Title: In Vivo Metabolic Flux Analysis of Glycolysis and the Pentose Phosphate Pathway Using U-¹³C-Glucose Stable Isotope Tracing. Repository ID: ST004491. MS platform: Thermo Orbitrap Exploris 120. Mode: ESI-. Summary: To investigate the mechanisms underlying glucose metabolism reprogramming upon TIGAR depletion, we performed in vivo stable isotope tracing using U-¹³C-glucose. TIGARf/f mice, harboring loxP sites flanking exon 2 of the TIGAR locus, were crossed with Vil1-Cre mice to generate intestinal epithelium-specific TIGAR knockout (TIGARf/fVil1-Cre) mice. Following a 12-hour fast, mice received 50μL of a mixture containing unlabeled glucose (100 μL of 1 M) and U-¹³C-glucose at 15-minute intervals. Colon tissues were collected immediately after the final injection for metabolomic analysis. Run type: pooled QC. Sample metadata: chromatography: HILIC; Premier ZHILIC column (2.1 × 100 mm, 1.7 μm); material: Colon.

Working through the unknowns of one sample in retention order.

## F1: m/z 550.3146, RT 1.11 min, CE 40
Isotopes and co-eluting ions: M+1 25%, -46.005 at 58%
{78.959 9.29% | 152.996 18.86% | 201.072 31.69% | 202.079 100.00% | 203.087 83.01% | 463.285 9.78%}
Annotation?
Candidate ion formulas, none certain: C26H49NO9P- (84% of fragment height). Under C26H49NO9P-: fragment formulas: 152.996 C3H6O5P-, 78.959 O3P-.

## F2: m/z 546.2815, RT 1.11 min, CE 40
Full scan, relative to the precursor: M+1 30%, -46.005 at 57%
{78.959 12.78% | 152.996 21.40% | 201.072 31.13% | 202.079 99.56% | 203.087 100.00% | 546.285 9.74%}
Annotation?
Tentative composition C24H46NNaO9P-. Likely class: Glycerophospholipids. This ion alone may not settle the call. Estimated probability 0.85.
Peak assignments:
- 78.959 = O3P-
- 546.285 = precursor

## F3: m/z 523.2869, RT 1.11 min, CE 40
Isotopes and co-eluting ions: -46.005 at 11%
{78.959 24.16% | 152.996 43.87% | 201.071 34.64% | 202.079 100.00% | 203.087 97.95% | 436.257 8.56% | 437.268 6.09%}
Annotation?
Ion formula C24H45NO9P-; adduct and structure open. Likely class: Glycerophospholipids. The selected precursor is its M+1 isotope peak. Estimated probability 0.98.

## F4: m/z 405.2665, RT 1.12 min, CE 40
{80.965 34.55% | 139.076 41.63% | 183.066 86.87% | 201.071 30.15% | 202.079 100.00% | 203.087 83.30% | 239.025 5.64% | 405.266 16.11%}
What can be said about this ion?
By mass alone: 139.076 C8H11O2-. Candidate ion formulas, none certain: C21H41O5S- (92% of fragment height). The spectrum may be mixed.

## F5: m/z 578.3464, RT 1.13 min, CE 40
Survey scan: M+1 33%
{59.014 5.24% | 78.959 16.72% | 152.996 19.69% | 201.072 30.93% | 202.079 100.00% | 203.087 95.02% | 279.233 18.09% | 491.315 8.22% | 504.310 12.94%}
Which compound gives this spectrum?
Tentative composition C28H53NO9P-. Likely class: Glycerophospholipids. Estimated probability 0.83.
Peak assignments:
- 59.014 = C2H3O2-
- 78.959 = O3P-
- 152.996 = C3H6O5P-
- 279.233 = C18H31O2-
- 491.315 = C25H48O7P- (C3H5NO2 lost)
- 504.310 = C25H47NO7P- (C3H6O2 lost)

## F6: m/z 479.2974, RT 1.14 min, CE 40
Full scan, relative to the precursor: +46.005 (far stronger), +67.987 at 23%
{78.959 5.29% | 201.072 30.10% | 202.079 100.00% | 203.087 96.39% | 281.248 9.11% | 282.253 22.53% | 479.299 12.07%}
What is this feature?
Likely the lipid LPE 18:1 (C23H46NO7P, [M-H]-). The selected precursor is its M+1 isotope peak. Estimated probability 0.86.

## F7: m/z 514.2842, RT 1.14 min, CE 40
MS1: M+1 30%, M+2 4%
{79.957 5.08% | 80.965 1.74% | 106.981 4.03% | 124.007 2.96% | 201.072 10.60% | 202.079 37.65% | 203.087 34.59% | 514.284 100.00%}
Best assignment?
[M-H]- of C26H45NO7S; probably Taurocholic acid, CC(CCC(=O)NCCS(=O)(=O)O)C1CCC2C3C(O)CC4CC(O)CCC4(C)C3CC(O)C12C or a near isomer. Likely class: Steroids and steroid derivatives. Estimated probability 0.71.
Structure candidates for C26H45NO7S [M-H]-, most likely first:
- CC(CCC(=O)NCCS(=O)(=O)O)C1CCC2C3(O)CCC4CC(O)CCC4(C)C3CC(O)C12C: 6%
- Taurocholic acid, CC(CCC(=O)NCCS(=O)(=O)O)C1CCC2C3C(O)CC4CC(O)CCC4(C)C3CC(O)C12C: 5%
- CC(CCC(=O)NCCS(=O)(=O)O)C1CCC2C3CC(O)C4CC(O)CCC4(C)C3CC(O)C12C: 5%
- CC(CCC(=O)NCCS(=O)(=O)O)C1C(O)CC2C3C(O)CC4CC(O)CCC4(C)C3CCC21C: 3%
- taurohyocholic acid, CC(CCC(=O)NCCS(=O)(=O)O)C1CCC2C3C(O)C(O)C4CC(O)CCC4(C)C3CCC12C: 3%
- not listed: 78%
Peak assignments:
- 80.965 = HO3S-
- 106.981 = C2H3O3S-
- 124.007 = C2H6NO3S-
- 514.284 = precursor

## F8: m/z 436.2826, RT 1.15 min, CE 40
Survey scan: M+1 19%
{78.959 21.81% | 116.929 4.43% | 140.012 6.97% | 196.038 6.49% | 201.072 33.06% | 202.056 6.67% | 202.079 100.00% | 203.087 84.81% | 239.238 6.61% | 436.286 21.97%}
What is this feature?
Tentatively the lipid LPE O-16:1 (C21H44NO6P, [M-H]-). Estimated probability 0.59.
Peak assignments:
- 78.959 = O3P-
- 140.012 = C2H7NO4P-
- 196.038 = C5H11NO5P-
- 239.238 = C16H31O- (C5H12NO5P lost)
- 436.286 = precursor

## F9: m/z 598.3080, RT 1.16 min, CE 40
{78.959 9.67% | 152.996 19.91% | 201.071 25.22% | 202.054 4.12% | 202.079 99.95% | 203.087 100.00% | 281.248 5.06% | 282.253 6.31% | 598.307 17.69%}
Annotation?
Likely the lipid LPI 18:1 (C27H51O12P, [M-H]-). The selected precursor is its M+1 isotope peak. Estimated probability 0.83.

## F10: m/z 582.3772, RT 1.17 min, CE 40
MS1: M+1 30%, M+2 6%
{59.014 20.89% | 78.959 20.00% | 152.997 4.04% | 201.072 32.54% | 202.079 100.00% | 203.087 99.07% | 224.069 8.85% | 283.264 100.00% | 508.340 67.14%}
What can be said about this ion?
Likely the lipid LPC 18:0 (C26H54NO7P, [M+CH3COO]-). Estimated probability 0.79.
Peak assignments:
- 59.014 = C2H3O2-
- 78.959 = O3P-
- 224.069 = C7H15NO5P-
- 283.264 = C18H35O2-
- 508.340 = C25H51NO7P- (C3H6O2 lost)

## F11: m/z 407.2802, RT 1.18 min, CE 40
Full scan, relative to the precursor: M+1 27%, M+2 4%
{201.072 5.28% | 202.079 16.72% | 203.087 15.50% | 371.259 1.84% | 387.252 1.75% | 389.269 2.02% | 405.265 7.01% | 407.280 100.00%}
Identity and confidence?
Ion formula C24H39O5-; adduct and structure open.

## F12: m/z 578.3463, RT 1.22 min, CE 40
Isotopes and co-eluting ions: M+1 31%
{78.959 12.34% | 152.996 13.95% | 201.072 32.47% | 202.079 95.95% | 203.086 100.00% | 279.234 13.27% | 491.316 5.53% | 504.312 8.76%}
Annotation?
Tentative composition C28H53NO9P-. Likely class: Glycerophospholipids. Estimated probability 0.83.
Peak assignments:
- 78.959 = O3P-
- 152.996 = C3H6O5P-
- 279.234 = C18H31O2-

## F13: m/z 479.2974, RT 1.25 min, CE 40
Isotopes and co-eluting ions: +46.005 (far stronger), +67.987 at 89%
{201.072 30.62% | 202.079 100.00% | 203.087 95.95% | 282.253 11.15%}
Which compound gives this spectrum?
Tentative composition C23H45NO7P-. The selected precursor is its M+1 isotope peak. Estimated probability 0.54.

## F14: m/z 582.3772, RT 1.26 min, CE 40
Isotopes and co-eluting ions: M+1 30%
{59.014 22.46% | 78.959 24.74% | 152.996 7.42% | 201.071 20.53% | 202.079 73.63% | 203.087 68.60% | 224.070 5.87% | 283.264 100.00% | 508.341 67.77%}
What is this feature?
Likely the lipid LPC 18:0 (C26H54NO7P, [M+CH3COO]-). Estimated probability 0.79.
Peak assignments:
- 59.014 = C2H3O2-
- 78.959 = O3P-
- 152.996 = C3H6O5P-
- 224.070 = C7H15NO5P-
- 283.264 = C18H35O2-
- 508.341 = C25H51NO7P- (C3H6O2 lost)

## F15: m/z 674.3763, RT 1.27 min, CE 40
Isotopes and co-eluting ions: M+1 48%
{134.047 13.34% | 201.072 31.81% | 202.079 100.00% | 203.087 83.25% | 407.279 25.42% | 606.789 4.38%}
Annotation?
By mass alone: 134.047 C5H4N5-. Candidate ion formulas, none certain: C34H52N5O9- (88% of fragment height).

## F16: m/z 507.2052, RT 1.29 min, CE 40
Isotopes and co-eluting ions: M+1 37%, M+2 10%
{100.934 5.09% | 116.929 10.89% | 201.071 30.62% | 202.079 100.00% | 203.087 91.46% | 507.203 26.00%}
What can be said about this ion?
Candidate ion formulas, none certain: C26H35O8S- (70% of fragment height).

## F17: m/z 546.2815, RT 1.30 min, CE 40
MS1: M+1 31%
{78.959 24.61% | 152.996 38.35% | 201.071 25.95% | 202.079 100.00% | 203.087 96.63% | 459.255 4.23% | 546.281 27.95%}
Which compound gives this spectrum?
Tentatively the lipid LPS 18:0 (C24H48NO9P, [M+Na-2H]-). This ion alone may not settle the call. Estimated probability 0.68.
Peak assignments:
- 78.959 = O3P-
- 546.281 = precursor

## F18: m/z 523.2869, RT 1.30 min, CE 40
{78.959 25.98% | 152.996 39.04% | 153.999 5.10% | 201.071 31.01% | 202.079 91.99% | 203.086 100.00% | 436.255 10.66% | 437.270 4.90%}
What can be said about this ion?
Likely the lipid LPS 18:1 (C24H46NO9P, [M-H]-). The selected precursor is its M+1 isotope peak. Estimated probability 0.87.

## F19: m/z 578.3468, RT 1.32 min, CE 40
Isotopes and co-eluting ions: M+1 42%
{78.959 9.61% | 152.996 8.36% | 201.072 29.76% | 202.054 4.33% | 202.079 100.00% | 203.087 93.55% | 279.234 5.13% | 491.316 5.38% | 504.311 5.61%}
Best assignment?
Tentative composition C28H53NO9P-. Likely class: Glycerophospholipids. Estimated probability 0.83.
Peak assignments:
- 78.959 = O3P-
- 152.996 = C3H6O5P-
- 279.234 = C18H31O2-
- 491.316 = C25H48O7P- (C3H5NO2 lost)
- 504.311 = C25H47NO7P- (C3H6O2 lost)
